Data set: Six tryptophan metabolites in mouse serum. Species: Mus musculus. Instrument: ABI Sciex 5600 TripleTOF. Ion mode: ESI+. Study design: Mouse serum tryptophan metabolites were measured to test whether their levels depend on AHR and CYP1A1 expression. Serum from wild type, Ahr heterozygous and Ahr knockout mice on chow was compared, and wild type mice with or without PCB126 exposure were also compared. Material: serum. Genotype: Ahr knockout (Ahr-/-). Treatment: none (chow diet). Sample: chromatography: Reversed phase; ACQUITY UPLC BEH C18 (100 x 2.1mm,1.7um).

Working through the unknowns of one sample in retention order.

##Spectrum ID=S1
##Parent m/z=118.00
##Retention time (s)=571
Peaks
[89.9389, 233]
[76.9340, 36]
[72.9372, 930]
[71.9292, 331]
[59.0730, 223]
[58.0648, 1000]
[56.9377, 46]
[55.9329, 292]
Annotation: Reads as inorganic or metal-containing ion. Confidence 0.80.

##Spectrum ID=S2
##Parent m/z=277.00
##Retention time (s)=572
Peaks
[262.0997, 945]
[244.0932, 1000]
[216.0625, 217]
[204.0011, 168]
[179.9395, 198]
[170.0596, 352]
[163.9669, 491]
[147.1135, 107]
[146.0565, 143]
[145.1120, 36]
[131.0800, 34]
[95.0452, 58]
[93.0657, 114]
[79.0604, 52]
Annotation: Reads as inorganic or metal-containing ion. A better scan would help confirm this. Confidence 0.78.

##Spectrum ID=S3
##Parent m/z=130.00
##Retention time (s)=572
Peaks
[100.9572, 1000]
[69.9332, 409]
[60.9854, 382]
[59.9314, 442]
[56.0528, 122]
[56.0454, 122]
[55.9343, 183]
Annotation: Reads as inorganic or metal-containing ion. Confidence 0.80.

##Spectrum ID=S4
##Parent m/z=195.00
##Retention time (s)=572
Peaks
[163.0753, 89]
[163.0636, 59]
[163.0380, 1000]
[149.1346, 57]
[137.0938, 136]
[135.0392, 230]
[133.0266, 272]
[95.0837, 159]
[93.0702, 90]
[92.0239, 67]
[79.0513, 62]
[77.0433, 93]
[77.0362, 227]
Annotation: No confident formula. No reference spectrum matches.

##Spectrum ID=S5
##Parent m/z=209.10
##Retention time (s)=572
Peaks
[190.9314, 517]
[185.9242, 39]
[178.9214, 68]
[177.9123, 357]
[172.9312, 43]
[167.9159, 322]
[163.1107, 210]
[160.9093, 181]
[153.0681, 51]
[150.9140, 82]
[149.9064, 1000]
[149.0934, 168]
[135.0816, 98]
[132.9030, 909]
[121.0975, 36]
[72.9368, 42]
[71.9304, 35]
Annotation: Reads as inorganic or metal-containing ion. Confidence 0.80.

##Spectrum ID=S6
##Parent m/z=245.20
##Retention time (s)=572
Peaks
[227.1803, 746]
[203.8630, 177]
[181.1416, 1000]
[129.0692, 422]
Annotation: Reads as inorganic or metal-containing ion. A better scan would help confirm this. Confidence 0.78.

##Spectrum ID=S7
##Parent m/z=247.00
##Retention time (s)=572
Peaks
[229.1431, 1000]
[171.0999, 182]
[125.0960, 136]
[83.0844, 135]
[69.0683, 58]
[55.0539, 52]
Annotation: Fragments with one fitting formula: 55.0539 C4H7+. No confident formula. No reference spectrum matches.

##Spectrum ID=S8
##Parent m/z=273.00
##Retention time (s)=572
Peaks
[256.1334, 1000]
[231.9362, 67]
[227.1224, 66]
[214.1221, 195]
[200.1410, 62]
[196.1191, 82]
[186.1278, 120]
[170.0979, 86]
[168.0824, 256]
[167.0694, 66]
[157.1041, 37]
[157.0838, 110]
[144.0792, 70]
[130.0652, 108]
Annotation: Reads as inorganic or metal-containing ion. A better scan would help confirm this. Confidence 0.78.

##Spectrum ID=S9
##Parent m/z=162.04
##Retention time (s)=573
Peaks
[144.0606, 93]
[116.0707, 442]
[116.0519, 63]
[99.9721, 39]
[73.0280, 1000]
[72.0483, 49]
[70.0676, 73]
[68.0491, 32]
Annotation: Fragments with one fitting formula: 73.0280 C3H5O2+. No confident formula. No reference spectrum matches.

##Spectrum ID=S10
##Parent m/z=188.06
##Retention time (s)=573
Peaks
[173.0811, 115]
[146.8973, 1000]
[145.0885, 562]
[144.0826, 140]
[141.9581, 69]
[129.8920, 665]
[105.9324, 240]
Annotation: Reads as inorganic or metal-containing ion. A better scan would help confirm this. Confidence 0.78.

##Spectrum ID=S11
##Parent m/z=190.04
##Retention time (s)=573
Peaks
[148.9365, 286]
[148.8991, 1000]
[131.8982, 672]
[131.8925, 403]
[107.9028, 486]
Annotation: Reads as inorganic or metal-containing ion. A better scan would help confirm this. Confidence 0.78.

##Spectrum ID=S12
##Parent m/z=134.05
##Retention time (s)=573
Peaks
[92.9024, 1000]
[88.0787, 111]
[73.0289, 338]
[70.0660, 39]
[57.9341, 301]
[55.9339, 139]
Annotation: Reads as inorganic or metal-containing ion. A better scan would help confirm this. Confidence 0.78.

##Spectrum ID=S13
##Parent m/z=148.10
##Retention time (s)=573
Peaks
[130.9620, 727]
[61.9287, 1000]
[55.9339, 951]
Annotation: Reads as inorganic or metal-containing ion. A better scan would help confirm this. Confidence 0.78.

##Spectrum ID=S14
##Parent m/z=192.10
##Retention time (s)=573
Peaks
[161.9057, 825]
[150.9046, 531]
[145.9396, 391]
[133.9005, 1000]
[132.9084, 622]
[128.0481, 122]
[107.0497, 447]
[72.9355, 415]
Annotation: Reads as inorganic or metal-containing ion. A better scan would help confirm this. Confidence 0.78.

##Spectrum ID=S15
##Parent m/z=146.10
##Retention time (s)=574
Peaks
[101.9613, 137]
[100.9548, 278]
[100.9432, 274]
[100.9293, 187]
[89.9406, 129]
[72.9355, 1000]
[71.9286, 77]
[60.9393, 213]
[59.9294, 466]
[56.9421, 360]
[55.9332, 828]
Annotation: Reads as inorganic or metal-containing ion. Confidence 0.80.

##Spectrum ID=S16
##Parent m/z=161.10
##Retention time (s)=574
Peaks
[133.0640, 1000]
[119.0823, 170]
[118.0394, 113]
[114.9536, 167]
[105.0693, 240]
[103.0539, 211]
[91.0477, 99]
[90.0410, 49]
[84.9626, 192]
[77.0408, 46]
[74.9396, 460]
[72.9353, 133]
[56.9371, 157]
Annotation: Reads as inorganic or metal-containing ion. A better scan would help confirm this. Confidence 0.78.
